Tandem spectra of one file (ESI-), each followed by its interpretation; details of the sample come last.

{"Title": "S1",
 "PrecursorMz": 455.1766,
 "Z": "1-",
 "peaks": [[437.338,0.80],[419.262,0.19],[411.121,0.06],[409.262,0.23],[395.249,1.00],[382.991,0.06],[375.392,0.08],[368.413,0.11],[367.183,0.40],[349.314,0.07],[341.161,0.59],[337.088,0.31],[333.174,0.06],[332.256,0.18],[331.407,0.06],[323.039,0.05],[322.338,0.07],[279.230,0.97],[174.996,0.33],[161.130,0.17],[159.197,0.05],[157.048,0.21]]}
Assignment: Best ion formula, uncertain: C18H31O13-. Another ion of the same compound would help confirm this. Much of the strong signal is not assigned to this ion. Elutes at 1764 s. CE 35.

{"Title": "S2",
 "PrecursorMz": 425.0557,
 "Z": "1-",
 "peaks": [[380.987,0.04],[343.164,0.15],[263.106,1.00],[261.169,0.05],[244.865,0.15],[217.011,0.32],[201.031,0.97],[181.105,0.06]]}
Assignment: Tentative formulas, best first: C19H13N4O6S-, score 0.17. Elutes at 1770 s. CE 35.

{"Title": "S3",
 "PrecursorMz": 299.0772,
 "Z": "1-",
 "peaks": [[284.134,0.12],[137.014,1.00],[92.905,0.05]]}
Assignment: Best ion formula, uncertain: C13H15O8-. This scan alone may not settle the call. Much of the strong signal is not assigned to this ion. Elutes at 1786 s. CE 35.

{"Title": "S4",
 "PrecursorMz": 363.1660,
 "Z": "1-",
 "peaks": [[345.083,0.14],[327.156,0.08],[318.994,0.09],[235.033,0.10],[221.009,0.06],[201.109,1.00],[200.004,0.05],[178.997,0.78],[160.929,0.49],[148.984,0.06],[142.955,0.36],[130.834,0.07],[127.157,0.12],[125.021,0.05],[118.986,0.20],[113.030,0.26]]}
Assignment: Best ion formula, uncertain: C16H27O9-. Another ion of the same compound would help confirm this. Much of the strong signal is not assigned to this ion. Elutes at 1754 s. CE 35.

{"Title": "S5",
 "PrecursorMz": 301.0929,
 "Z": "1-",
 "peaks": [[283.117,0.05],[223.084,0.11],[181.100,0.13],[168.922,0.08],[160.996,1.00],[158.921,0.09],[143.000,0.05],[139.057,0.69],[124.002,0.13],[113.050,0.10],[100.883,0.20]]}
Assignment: Best ion formula, uncertain: C13H17O8-. This scan alone may not settle the call. Much of the strong signal is not assigned to this ion. Elutes at 1764 s. CE 35.

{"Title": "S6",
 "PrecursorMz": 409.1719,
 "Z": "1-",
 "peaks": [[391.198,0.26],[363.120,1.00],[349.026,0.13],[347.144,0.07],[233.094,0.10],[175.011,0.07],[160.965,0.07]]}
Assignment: Best ion formula, uncertain: C17H29O11-. This scan alone may not settle the call. Much of the strong signal is not assigned to this ion. Elutes at 1774 s. CE 35.

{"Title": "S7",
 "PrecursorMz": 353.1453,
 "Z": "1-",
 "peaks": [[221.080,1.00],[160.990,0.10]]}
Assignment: Best ion formula, uncertain: C14H25O10-. This scan alone may not settle the call. Elutes at 1746 s. CE 35.

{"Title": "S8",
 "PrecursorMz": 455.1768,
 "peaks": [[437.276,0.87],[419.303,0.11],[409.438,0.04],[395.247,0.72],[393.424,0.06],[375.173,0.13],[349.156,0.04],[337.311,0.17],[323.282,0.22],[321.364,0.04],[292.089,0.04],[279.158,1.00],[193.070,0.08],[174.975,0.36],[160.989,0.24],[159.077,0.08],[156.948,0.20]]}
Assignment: Best ion formula, uncertain: C18H31O13-. Another ion of the same compound would help confirm this. Much of the strong signal is not assigned to this ion. Elutes at 1800 s. CE 35.

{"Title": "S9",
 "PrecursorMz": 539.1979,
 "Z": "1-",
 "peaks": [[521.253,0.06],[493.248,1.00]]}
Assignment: Best ion formula, uncertain: C22H35O15-. This scan alone may not settle the call. Much of the strong signal is not assigned to this ion. Elutes at 1754 s. CE 35.

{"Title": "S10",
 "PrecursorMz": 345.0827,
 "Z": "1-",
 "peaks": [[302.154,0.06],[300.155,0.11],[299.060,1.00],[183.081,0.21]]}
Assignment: Best ion formula, uncertain: C14H17O10-. Another ion of the same compound would help confirm this. Much of the strong signal is not assigned to this ion. Elutes at 1788 s. CE 35.

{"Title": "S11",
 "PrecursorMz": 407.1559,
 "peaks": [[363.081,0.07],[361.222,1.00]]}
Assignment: Best ion formula, uncertain: C17H27O11-. This scan alone may not settle the call. Much of the strong signal is not assigned to this ion. Elutes at 1800 s. CE 35.

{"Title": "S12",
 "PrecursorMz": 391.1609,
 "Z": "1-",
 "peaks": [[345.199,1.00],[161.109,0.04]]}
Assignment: Best ion formula, uncertain: C17H27O10-. Another ion of the same compound would help confirm this. Much of the strong signal is not assigned to this ion. Elutes at 1774 s. CE 35.

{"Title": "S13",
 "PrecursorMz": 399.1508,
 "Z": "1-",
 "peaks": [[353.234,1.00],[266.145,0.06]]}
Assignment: Best ion formula, uncertain: C15H27O12-. Another ion of the same compound would help confirm this. Much of the strong signal is not assigned to this ion. Elutes at 1754 s. CE 35.

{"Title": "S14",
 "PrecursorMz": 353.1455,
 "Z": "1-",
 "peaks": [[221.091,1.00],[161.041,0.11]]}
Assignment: Best ion formula, uncertain: C14H25O10-. This scan alone may not settle the call. Much of the strong signal is not assigned to this ion. Elutes at 1750 s. CE 35.

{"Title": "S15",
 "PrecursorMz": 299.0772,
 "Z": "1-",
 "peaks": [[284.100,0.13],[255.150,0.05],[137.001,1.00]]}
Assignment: Best ion formula, uncertain: C13H15O8-. This scan alone may not settle the call. Much of the strong signal is not assigned to this ion. Elutes at 1782 s. CE 35.

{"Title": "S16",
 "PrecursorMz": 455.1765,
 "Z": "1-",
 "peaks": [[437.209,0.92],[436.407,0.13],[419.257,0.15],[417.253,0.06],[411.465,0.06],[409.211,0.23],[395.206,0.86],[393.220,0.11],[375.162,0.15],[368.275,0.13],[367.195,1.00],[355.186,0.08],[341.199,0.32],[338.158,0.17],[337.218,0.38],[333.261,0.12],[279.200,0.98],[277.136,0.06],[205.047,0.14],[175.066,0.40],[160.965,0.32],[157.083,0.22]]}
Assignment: Best ion formula, uncertain: C18H31O13-. Another ion of the same compound would help confirm this. Much of the strong signal is not assigned to this ion. Elutes at 1770 s. CE 35.

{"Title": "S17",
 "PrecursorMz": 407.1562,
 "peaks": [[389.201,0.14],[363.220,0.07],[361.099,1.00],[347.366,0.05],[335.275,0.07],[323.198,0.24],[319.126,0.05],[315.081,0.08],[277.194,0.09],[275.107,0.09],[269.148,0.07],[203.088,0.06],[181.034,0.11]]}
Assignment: Best ion formula, uncertain: C17H27O11-. This scan alone may not settle the call. Much of the strong signal is not assigned to this ion. Elutes at 1804 s. CE 35.

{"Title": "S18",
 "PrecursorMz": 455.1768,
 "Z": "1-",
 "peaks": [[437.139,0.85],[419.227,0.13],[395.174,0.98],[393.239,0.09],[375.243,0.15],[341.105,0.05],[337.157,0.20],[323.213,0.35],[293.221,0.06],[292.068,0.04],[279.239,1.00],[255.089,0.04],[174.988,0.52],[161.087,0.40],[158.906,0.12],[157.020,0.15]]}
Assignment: Best ion formula, uncertain: C18H31O13-. Another ion of the same compound would help confirm this. Much of the strong signal is not assigned to this ion. Elutes at 1805 s. CE 35.

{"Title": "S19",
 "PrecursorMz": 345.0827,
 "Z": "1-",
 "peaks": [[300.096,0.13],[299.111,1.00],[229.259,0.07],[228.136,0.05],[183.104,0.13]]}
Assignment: Best ion formula, uncertain: C14H17O10-. Another ion of the same compound would help confirm this. Much of the strong signal is not assigned to this ion. Elutes at 1797 s. CE 35.

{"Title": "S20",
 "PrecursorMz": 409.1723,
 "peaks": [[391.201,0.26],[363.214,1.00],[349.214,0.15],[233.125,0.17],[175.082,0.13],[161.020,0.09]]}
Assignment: Best ion formula, uncertain: C17H29O11-. This scan alone may not settle the call. Much of the strong signal is not assigned to this ion. The spectrum may be mixed. Elutes at 1779 s. CE 35.

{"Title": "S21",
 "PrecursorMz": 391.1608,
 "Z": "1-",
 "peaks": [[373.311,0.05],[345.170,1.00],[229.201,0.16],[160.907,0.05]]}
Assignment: Best ion formula, uncertain: C17H27O10-. Another ion of the same compound would help confirm this. Much of the strong signal is not assigned to this ion. Elutes at 1778 s. CE 35.

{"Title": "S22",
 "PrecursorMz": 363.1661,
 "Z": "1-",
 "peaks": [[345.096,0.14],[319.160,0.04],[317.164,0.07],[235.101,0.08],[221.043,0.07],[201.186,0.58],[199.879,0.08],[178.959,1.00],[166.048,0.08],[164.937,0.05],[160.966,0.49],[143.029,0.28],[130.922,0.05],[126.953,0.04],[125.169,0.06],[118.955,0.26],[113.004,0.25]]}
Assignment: Best ion formula, uncertain: C16H27O9-. Another ion of the same compound would help confirm this. Much of the strong signal is not assigned to this ion. Elutes at 1759 s. CE 35.

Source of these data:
Listed for the study as a whole: Petroselinum crispum, blank sample
Mass spectrometer: LTQ-FT (Thermo Fisher Scientific)
Sample: cultivar: Paramount; treatment: greenhouse grown, 34S labeled; tissue: shoot; organism: Petroselinum crispum
Title: LC-MS analysis of parsley
